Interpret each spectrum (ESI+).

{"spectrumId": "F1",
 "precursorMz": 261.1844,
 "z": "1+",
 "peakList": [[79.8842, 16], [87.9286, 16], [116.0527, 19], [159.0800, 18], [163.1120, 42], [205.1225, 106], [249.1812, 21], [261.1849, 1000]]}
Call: Tentative composition C17H25O2+. RT = 3 s.
Assigned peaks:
m/z 159.0800 C11H11O+
m/z 163.1120 C11H15O+ loss of C6H10O
m/z 205.1225 C13H17O2+ loss of C4H8
m/z 261.1849 precursor
Ranked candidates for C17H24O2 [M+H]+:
COc1c(C=O)c(C)cc2c1C(C)(C)CCC2(C)C (0.27)
3,6a-diethyl-2,3,5,6,8,9-hexahydro-1H-benzo[f]chromen-7-one, CCC1CCC2=C(CCC3(CC)C(=O)CCC=C23)O1 (0.05)
4-tert-butyl-5-(3-methoxyphenyl)-3,3-dimethyl-2H-furan, COc1cccc(C2=C(C(C)(C)C)C(C)(C)CO2)c1 (0.04)
4-methoxy-2,6-bis[(E)-2-methylbut-2-enyl]phenol, CC=C(C)Cc1cc(OC)cc(CC(C)=CC)c1O (0.04)
not listed (0.60)

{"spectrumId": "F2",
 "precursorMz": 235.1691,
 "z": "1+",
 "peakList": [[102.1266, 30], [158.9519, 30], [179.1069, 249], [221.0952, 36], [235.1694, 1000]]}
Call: Ion C15H23O2+, likely [M+H]+ of C15H22O2; structure open. RT = 4 s.
Assigned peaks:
m/z 179.1069 C11H15O2+ loss of C4H8
m/z 235.1694 precursor

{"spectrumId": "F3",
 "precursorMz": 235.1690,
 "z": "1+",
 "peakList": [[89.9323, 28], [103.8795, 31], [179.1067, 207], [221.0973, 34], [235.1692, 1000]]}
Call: Ion C15H23O2+, likely [M+H]+ of C15H22O2; structure open. RT = 10 s.
Assigned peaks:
m/z 179.1067 C11H15O2+ loss of C4H8
m/z 235.1692 precursor

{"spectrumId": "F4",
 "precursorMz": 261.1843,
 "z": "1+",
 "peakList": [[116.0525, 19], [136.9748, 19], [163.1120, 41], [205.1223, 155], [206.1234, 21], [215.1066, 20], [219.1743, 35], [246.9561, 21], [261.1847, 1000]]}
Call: Tentative composition C17H25O2+. RT = 14 s.
Assigned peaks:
m/z 163.1120 C11H15O+ loss of C6H10O
m/z 205.1223 C13H17O2+ loss of C4H8
m/z 219.1743 C15H23O+ loss of C2H2O
m/z 261.1847 precursor

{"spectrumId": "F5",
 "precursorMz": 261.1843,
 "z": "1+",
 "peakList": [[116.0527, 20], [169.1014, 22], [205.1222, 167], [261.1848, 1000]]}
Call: Ion C17H25O2+, likely [M+H]+ of C17H24O2; structure open. RT = 19 s.
Assigned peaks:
m/z 205.1222 C13H17O2+ loss of C4H8
m/z 261.1848 precursor

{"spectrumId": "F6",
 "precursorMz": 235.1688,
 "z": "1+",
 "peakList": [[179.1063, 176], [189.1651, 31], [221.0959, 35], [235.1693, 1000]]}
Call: Ion C15H23O2+, likely [M+H]+ of C15H22O2; structure open. RT = 20 s.
Assigned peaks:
m/z 179.1063 C11H15O2+ loss of C4H8
m/z 189.1651 C14H21+ loss of CH2O2
m/z 235.1693 precursor

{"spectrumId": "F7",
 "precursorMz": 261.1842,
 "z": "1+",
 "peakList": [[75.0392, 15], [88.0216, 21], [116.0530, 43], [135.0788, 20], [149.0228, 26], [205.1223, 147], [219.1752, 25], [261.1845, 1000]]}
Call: Composition C17H25O2+; not identified further. A better scan would help confirm this. RT = 24 s.
Assigned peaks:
m/z 205.1223 C13H17O2+ loss of C4H8
m/z 219.1752 C15H23O+ loss of C2H2O
m/z 261.1845 precursor
Ranked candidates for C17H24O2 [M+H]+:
1-(7-ethyl-2,2,4,4-tetramethyl-3H-chromen-6-yl)ethanone, CCc1cc2c(cc1C(C)=O)C(C)(C)CC(C)(C)O2 (0.16)
CC(C)(C)c1cc(C=O)c2c(c1O)C(C)(C)CCC2 (0.03)
not listed (0.81)

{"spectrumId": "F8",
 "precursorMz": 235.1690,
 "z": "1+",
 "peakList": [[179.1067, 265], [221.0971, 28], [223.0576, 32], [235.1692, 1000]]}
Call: Ion C15H23O2+, likely [M+H]+ of C15H22O2; structure open. RT = 26 s.
Assigned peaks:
m/z 179.1067 C11H15O2+ loss of C4H8
m/z 235.1692 precursor

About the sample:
Mass spectrometer: Q Exactive
Method: positive mode
Run type: blank
Project: Marine DOM Hawaii K-Bay Survey
Tags: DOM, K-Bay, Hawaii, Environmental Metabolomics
